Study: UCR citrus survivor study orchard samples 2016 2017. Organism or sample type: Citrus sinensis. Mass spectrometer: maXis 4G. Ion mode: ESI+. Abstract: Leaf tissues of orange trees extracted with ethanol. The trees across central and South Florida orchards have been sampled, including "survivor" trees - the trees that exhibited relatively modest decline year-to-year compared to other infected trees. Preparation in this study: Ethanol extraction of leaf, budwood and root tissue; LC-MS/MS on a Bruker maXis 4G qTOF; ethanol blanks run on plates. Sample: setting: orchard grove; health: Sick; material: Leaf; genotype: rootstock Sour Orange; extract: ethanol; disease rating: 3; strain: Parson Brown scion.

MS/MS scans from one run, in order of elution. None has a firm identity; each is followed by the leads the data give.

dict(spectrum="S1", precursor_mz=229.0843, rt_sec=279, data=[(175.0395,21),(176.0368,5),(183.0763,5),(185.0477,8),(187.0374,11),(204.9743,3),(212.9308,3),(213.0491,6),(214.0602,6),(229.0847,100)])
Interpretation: C14H13O3+; most likely C14H12O3 as [M+H]+. No structure assigned.

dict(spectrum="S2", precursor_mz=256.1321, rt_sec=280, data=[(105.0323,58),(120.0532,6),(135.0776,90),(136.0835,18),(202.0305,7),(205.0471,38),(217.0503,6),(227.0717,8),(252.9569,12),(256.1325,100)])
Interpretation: Ion formula C16H18NO2+; adduct and structure open. A better scan would help confirm this.

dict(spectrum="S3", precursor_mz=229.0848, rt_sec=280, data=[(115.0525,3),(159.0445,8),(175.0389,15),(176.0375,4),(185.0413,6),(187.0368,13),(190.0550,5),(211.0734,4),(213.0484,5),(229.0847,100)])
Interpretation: Ion formula C14H13O3+; adduct and structure open.

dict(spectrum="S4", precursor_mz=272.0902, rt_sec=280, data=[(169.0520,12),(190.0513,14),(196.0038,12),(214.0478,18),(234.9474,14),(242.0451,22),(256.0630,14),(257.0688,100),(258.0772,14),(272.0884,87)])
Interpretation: Ion formula C15H14NO4+; adduct and structure open. A better scan would help confirm this.

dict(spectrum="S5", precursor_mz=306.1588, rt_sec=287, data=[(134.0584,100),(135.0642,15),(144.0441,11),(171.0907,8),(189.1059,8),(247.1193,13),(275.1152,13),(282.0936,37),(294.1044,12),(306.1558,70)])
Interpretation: C19H20N3O+; most likely C19H19N3O as [M+H]+. No structure assigned. A better scan would help confirm this.
Chance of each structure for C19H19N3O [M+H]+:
  Goshuyuamide I, CNc1ccccc1C(=O)N1CCc2c([nH]c3ccccc23)C1 (0.10)
  none of these (0.90)
Fragment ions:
  306.1558 = precursor
  275.1152 = C18H15N2O+ (loss of CH5N)
  247.1193 = C17H15N2+ (loss of C2H5NO)
  171.0907 = C11H11N2+
  134.0584 = C8H8NO+

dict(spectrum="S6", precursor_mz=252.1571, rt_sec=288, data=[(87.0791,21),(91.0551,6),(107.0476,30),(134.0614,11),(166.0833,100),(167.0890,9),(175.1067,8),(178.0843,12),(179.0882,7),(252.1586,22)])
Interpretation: Ion formula C14H22NO3+; adduct and structure open. A better scan would help confirm this. Much of the strong signal is not assigned to this ion.

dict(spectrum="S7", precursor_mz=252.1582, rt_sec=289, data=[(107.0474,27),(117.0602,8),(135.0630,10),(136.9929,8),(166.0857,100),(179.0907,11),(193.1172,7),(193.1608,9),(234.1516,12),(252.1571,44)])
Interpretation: C14H22NO3+; most likely C14H21NO3 as [M+H]+. No structure assigned. A better scan would help confirm this.
Fragment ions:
  252.1571 = precursor
  166.0857 = C9H12NO2+ (loss of C5H10O)
  107.0474 = C7H7O+

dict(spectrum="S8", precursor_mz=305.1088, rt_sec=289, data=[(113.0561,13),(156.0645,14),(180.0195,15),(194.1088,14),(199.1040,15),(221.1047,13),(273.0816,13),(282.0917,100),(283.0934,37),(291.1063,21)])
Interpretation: Mass differences fit CH4O to 273.0816. Small ions: 156.0645 C7H10NO3+.

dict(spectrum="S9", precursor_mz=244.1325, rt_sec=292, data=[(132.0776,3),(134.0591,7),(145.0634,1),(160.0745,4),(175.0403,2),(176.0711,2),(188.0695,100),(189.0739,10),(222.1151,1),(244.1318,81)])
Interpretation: C15H18NO2+; most likely C15H17NO2 as [M+H]+. No structure assigned. A better scan would help confirm this.
Fragment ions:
  244.1318 = precursor
  188.0695 = C11H10NO2+ (loss of C4H8)
  134.0591 = C8H8NO+

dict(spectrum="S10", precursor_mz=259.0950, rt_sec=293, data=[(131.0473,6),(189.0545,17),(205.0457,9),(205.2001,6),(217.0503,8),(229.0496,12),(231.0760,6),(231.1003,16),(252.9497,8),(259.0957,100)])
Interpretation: Best ion formula, uncertain: C15H15O4+.

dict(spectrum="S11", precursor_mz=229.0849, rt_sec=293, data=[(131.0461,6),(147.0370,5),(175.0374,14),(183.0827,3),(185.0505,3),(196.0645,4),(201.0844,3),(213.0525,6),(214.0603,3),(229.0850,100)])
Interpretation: Ion formula C14H13O3+; adduct and structure open.

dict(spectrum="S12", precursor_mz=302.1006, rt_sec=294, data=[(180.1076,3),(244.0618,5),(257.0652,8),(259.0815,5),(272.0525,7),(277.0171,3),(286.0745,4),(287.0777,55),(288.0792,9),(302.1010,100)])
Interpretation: C16H16NO5+; most likely C16H15NO5 as [M+H]+. No structure assigned.
Fragment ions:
  302.1010 = precursor
  287.0777 = C15H13NO5+•
  272.0525 = C14H10NO5+ (loss of C2H6)
  257.0652 = C14H11NO4+•

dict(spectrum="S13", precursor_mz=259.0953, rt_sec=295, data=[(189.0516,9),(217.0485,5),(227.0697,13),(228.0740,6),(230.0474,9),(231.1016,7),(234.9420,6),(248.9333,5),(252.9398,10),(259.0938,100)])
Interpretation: Best ion formula, uncertain: C15H15O4+.

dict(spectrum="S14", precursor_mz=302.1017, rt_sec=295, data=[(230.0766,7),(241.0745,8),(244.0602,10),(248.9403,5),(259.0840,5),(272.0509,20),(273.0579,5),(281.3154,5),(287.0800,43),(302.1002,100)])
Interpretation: Ion formula C16H16NO5+; adduct and structure open. A better scan would help confirm this.

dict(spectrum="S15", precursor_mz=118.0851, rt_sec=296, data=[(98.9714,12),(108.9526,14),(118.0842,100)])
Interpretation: Best ion formula, uncertain: C5H12NO2+. A better scan would help confirm this.

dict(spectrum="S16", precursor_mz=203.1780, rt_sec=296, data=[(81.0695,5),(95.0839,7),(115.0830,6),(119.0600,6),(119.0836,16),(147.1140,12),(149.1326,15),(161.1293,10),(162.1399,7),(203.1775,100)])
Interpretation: Ion formula C15H23+; adduct and structure open.

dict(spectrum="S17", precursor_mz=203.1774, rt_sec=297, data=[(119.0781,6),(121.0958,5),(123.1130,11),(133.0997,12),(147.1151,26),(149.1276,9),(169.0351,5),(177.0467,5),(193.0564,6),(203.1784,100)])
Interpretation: Ion formula C15H23+; adduct and structure open.

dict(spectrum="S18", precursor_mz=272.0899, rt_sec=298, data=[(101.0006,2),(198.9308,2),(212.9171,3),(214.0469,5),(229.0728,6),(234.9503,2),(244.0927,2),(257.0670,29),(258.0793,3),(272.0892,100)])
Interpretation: Best ion formula, uncertain: C15H14NO4+.
Fragment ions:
  272.0892 = precursor
  257.0670 = C14H11NO4+•
  214.0469 = C12H8NO3+ (loss of C3H6O)

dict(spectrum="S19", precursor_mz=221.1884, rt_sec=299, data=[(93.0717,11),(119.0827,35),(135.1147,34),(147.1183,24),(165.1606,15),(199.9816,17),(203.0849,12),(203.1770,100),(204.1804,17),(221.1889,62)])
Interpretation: Ion formula C15H25O+; adduct and structure open.

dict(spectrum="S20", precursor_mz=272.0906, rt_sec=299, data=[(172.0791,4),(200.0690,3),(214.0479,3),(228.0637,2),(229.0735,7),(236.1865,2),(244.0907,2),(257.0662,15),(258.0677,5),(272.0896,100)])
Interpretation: Best ion formula, uncertain: C15H14NO4+.

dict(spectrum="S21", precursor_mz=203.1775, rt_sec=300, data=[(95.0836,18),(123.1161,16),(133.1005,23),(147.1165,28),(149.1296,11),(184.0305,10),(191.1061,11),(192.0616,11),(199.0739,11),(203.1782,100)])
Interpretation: Ion formula C15H23+; adduct and structure open. A better scan would help confirm this.

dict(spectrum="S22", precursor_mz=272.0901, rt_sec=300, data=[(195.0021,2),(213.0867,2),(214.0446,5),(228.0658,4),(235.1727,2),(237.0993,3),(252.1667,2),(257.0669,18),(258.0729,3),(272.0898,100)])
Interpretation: Best ion formula, uncertain: C15H14NO4+. A better scan would help confirm this.

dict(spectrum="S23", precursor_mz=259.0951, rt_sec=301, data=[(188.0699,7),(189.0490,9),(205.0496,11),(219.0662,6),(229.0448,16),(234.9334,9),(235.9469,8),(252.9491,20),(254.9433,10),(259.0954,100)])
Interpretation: Best ion formula, uncertain: C15H15O4+.

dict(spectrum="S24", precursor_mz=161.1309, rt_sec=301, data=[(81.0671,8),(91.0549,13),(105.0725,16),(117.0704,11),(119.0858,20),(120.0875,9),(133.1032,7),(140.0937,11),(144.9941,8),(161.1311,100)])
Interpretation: Ion formula C12H17+; adduct and structure open. A better scan would help confirm this.

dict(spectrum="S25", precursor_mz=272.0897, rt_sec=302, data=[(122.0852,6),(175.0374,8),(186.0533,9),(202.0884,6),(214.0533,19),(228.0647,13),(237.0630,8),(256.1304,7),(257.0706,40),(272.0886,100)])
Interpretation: Ion formula C15H14NO4+; adduct and structure open. A better scan would help confirm this.

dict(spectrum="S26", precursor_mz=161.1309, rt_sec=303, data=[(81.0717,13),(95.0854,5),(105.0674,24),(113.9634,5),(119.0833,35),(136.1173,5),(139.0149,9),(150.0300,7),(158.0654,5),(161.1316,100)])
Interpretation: Ion formula C12H17+; adduct and structure open. A better scan would help confirm this.

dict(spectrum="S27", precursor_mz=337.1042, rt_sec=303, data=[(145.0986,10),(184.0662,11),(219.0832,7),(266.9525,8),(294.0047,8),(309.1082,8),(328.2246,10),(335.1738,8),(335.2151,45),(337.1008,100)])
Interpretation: Best ion formula, uncertain: C18H18NaO5+. Another ion of the same compound would help confirm this.

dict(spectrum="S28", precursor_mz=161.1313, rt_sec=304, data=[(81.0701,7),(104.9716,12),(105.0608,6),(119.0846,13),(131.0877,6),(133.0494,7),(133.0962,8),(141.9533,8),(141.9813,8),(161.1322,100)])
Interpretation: Best ion formula, uncertain: C12H17+.

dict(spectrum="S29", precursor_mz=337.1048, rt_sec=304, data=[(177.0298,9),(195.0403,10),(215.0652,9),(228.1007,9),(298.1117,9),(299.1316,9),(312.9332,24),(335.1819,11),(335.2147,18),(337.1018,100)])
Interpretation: No annotation.

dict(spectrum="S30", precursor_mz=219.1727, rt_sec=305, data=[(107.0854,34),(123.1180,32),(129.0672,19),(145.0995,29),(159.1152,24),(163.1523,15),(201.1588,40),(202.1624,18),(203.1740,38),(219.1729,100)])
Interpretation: Ion formula C15H23O+; adduct and structure open.

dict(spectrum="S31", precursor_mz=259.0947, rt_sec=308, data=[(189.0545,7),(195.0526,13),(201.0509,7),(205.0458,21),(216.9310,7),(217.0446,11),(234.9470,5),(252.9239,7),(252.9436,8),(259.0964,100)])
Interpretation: Unassigned.

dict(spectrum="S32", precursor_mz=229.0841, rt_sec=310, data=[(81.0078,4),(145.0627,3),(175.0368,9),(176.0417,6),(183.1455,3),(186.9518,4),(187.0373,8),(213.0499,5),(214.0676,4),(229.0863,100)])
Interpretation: Mass differences fit C3H6 to 187.0373.

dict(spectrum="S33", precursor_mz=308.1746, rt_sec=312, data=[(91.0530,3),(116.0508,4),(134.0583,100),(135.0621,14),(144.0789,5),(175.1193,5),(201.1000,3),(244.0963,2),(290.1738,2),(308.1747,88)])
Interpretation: C19H22N3O+; most likely C19H21N3O as [M+H]+. No structure assigned. A better scan would help confirm this.
Chance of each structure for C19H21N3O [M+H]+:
  Evodiamide, CNc1ccccc1C(=O)N(C)CCc1c[nH]c2ccccc12 (0.11)
  none of these (0.89)
Fragment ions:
  308.1747 = precursor
  144.0789 = C10H10N+
  134.0583 = C8H8NO+

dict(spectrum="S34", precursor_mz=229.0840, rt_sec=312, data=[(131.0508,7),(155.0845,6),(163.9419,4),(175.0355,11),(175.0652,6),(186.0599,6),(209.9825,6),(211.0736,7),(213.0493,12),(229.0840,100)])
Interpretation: Best ion formula, uncertain: C14H13O3+.
